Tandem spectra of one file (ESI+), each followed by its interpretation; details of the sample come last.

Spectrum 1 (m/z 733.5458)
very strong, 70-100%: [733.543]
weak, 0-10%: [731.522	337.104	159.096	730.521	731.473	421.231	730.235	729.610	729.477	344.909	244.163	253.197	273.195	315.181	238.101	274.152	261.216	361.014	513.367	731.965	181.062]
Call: Best ion formula, uncertain: C39H78N2O8P+. Another ion of the same compound would help confirm this. Retention 343 s.

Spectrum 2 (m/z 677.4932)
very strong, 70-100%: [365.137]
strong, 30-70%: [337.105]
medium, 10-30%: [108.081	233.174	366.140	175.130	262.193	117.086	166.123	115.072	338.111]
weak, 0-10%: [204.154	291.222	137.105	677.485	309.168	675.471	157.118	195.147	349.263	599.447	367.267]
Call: Fragments with one fitting formula: 166.123 C10H16NO+, 108.081 C7H10N+. Retention 348 s.

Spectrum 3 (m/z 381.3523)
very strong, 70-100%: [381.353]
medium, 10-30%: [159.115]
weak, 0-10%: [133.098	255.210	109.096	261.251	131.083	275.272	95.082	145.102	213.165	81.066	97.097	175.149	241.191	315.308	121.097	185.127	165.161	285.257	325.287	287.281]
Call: Best ion formula, uncertain: C28H45+. Retention 349 s.

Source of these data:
Species: Homo sapiens
Instrument: maXis
Run details: clinical group: healthy; material: skin
Project: DrugMetabolism
